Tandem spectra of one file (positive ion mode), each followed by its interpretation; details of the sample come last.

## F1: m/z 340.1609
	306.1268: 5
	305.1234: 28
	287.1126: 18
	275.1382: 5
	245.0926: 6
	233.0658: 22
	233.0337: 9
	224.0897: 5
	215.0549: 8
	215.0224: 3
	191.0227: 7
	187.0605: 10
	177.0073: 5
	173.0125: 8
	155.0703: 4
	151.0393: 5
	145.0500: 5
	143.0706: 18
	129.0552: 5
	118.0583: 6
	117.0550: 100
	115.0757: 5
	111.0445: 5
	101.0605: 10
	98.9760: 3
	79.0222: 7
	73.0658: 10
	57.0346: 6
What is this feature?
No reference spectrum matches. Candidate ion formulas, none certain: C13H26NO9+, score 0.11. Fragments with one fitting formula: 143.0706 C7H11O3+, 129.0552 C6H9O3+, 117.0550 C5H9O3+, 115.0757 C6H11O2+, 111.0445 C6H7O2+, 101.0605 C5H9O2+. Observed at 152 s.

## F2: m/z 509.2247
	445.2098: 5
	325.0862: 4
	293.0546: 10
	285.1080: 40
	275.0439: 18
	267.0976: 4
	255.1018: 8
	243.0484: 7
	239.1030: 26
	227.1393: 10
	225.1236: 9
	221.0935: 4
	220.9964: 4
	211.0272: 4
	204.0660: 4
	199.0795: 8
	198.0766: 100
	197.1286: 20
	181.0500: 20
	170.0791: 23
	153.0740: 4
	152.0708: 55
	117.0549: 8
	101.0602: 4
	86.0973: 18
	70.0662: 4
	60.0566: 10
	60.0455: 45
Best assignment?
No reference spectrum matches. No formula scored well. Fragments with one fitting formula: 117.0549 C5H9O3+, 86.0973 C5H12N+. Observed at 154 s.

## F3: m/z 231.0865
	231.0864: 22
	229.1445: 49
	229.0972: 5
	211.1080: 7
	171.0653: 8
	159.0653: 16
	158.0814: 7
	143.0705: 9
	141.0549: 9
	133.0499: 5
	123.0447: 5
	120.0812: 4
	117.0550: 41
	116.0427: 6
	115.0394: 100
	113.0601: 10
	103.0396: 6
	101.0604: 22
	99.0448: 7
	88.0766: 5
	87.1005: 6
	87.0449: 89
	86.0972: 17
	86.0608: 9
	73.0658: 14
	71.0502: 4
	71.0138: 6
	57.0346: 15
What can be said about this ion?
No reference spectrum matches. No formula scored well. Fragments with one fitting formula: 141.0549 C7H9O3+, 117.0550 C5H9O3+, 115.0394 C5H7O3+, 113.0601 C6H9O2+, 103.0396 C4H7O3+, 101.0604 C5H9O2+, 99.0448 C5H7O2+, 88.0766 C4H10NO+, 87.0449 C4H7O2+, 86.0608 C4H8NO+. Observed at 153 s.

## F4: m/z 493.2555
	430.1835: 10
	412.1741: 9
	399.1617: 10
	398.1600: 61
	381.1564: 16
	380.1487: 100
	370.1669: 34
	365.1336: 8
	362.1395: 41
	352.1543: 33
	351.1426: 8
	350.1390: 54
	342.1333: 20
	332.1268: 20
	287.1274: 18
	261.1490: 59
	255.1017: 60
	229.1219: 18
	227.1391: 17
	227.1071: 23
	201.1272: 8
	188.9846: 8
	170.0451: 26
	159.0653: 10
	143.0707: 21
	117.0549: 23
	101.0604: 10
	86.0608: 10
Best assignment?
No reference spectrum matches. No formula scored well. Fragments with one fitting formula: 143.0707 C7H11O3+, 117.0549 C5H9O3+, 101.0604 C5H9O2+, 86.0608 C4H8NO+. Observed at 152 s.

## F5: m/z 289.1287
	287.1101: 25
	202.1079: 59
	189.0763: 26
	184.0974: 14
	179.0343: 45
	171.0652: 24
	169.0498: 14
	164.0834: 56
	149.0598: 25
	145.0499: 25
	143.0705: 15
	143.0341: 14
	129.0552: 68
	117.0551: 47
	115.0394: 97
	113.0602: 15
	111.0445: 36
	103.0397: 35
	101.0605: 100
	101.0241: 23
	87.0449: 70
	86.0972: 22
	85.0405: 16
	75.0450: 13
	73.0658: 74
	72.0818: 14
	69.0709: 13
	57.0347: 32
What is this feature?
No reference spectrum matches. No formula scored well. Losses from the precursor: C6H10O4 to 143.0705. Fragments with one fitting formula: 129.0552 C6H9O3+, 117.0551 C5H9O3+, 115.0394 C5H7O3+, 113.0602 C6H9O2+, 111.0445 C6H7O2+, 103.0397 C4H7O3+, 101.0605 C5H9O2+, 101.0241 C4H5O3+, 87.0449 C4H7O2+, 86.0972 C5H12N+, 85.0405 C3H5N2O+, 75.0450 C3H7O2+. Observed at 153 s.

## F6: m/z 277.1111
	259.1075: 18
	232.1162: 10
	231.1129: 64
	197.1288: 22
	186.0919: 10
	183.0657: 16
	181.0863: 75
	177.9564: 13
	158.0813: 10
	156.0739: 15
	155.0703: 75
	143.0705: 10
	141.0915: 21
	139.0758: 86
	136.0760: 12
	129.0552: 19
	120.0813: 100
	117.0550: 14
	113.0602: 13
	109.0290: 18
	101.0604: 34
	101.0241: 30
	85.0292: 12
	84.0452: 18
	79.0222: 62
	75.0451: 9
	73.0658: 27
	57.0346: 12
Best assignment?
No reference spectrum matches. No formula scored well. Fragments with one fitting formula: 141.0915 C8H13O2+, 136.0760 C8H10NO+, 129.0552 C6H9O3+, 120.0813 C8H10N+, 117.0550 C5H9O3+, 113.0602 C6H9O2+, 101.0604 C5H9O2+, 101.0241 C4H5O3+, 85.0292 C4H5O2+, 84.0452 C4H6NO+. Observed at 151 s.

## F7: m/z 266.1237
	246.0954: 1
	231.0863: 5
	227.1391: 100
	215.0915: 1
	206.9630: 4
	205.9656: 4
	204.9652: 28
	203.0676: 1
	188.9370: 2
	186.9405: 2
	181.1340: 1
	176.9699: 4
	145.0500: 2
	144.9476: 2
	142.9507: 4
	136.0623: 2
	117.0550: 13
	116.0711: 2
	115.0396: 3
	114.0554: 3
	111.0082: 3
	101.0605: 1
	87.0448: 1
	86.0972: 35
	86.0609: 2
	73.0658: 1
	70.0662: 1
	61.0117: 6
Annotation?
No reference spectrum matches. No formula scored well. Fragments with one fitting formula: 117.0550 C5H9O3+, 86.0972 C5H12N+. Observed at 154 s.

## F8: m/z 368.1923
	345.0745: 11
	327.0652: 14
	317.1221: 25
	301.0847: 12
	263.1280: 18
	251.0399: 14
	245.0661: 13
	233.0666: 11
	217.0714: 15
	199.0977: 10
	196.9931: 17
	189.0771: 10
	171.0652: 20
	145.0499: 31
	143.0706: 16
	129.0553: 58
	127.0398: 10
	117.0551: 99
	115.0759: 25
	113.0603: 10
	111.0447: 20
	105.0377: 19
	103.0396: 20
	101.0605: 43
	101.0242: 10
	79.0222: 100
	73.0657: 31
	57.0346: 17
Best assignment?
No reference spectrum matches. No formula scored well. Fragments with one fitting formula: 143.0706 C7H11O3+, 129.0553 C6H9O3+, 127.0398 C6H7O3+, 117.0551 C5H9O3+, 115.0759 C6H11O2+, 113.0603 C6H9O2+, 111.0447 C6H7O2+, 103.0396 C4H7O3+, 101.0605 C5H9O2+, 101.0242 C4H5O3+, 73.0657 C4H9O+. Observed at 152 s.

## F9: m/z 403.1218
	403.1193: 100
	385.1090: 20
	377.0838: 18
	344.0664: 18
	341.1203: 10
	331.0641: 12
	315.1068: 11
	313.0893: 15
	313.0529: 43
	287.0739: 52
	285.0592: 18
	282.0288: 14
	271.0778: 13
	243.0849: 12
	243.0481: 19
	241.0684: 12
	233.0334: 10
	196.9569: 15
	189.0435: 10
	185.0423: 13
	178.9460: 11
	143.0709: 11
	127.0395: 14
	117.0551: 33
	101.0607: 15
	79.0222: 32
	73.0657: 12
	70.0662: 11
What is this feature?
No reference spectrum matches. No formula scored well. Fragments with one fitting formula: 143.0709 C7H11O3+, 127.0395 C6H7O3+, 117.0551 C5H9O3+, 101.0607 C5H9O2+, 73.0657 C4H9O+. Observed at 153 s.

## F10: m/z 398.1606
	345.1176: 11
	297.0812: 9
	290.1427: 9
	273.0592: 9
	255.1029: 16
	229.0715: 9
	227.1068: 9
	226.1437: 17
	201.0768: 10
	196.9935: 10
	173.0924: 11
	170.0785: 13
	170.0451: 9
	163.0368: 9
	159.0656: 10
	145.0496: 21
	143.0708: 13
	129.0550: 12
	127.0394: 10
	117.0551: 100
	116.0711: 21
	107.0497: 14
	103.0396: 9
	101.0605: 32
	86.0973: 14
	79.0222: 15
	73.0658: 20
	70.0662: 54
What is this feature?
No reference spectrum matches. No formula scored well. Fragments with one fitting formula: 173.0924 C7H13N2O3+, 143.0708 C7H11O3+, 129.0550 C6H9O3+, 127.0394 C6H7O3+, 117.0551 C5H9O3+, 116.0711 C5H10NO2+, 107.0497 C7H7O+, 103.0396 C4H7O3+, 101.0605 C5H9O2+, 86.0973 C5H12N+. Observed at 154 s.

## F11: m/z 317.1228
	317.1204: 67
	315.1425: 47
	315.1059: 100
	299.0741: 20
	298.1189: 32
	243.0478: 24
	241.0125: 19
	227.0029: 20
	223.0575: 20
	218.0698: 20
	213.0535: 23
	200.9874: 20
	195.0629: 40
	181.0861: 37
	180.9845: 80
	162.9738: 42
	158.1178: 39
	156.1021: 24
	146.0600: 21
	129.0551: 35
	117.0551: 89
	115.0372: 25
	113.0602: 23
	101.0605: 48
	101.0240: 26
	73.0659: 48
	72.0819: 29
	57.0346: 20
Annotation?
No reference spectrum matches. No formula scored well. Fragments with one fitting formula: 129.0551 C6H9O3+, 117.0551 C5H9O3+, 113.0602 C6H9O2+, 101.0605 C5H9O2+, 101.0240 C4H5O3+. Observed at 152 s.

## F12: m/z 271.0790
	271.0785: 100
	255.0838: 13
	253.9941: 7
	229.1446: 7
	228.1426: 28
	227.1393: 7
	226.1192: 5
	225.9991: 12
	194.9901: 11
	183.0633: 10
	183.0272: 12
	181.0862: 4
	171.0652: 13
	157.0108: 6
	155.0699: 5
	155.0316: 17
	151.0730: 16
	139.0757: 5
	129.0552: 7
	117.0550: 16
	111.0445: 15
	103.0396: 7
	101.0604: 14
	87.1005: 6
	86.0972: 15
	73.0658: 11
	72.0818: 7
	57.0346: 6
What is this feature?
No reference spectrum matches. No formula scored well. Fragments with one fitting formula: 129.0552 C6H9O3+, 117.0550 C5H9O3+, 111.0445 C6H7O2+, 103.0396 C4H7O3+, 101.0604 C5H9O2+. Observed at 153 s.

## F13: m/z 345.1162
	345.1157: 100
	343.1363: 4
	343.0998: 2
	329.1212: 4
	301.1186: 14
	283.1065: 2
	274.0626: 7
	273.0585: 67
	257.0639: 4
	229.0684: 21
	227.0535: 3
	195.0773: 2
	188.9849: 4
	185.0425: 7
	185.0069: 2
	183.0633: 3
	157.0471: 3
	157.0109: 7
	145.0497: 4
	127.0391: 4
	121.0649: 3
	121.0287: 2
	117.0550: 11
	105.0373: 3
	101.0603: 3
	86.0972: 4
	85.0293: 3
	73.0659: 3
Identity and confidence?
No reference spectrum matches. No formula scored well. Fragments with one fitting formula: 117.0550 C5H9O3+, 86.0972 C5H12N+. Observed at 153 s.

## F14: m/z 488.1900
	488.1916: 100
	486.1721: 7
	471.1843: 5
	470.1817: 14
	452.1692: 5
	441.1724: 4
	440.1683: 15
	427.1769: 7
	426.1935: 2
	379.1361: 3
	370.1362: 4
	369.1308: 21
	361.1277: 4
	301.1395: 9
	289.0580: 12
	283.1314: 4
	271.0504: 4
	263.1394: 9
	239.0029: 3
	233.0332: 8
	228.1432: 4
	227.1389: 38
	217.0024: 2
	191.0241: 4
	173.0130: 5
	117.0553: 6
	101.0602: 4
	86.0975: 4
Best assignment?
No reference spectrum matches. No formula scored well. Losses from the precursor: H2O to 470.1817. Fragments with one fitting formula: 117.0553 C5H9O3+, 101.0602 C5H9O2+, 86.0975 C5H12N+. Observed at 153 s.

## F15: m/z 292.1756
	276.1230: 10
	275.0042: 16
	259.0821: 16
	241.0710: 12
	228.9989: 11
	220.1181: 28 (C9H18NO5+)
	202.1077: 33 (C9H16NO4+)
	184.0974: 16
	176.9885: 9
	164.0833: 8
	155.0705: 11 (C8H11O3+)
	152.9514: 8
	150.9512: 13
	145.0498: 10 (C6H9O4+)
	144.1024: 8
	143.0707: 28 (C7H11O3+)
	129.0551: 49 (C6H9O3+)
	128.0790: 9
	127.0759: 100 (C7H11O2+)
	117.0550: 25 (C5H9O3+)
	116.0348: 10
	115.0757: 12 (C6H11O2+)
	113.0602: 9 (C6H9O2+)
	111.0446: 22 (C6H7O2+)
	101.0605: 14 (C5H9O2+)
	101.0241: 9 (C4H5O3+)
	90.0558: 42
	73.0658: 16 (C4H9O+)
Best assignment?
Ion formula probably C13H26NO6+. Another ion of the same compound would help confirm this. Estimated probability 0.54. Observed at 153 s.

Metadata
Sample origin: Fusarium fujikuroi
Instrument: Q Exactive
Study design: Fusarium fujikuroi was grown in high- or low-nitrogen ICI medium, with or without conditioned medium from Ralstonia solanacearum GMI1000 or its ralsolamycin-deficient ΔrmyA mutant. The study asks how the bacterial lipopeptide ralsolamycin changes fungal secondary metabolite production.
Run details: treatment: conditioned medium of R. solanacearum ΔrmyA mutant (no ralsolamycin); material: culture extract; medium: low-nitrogen ICI medium (6 mM NH4NO3)
Dataset: Fusarium
Accession: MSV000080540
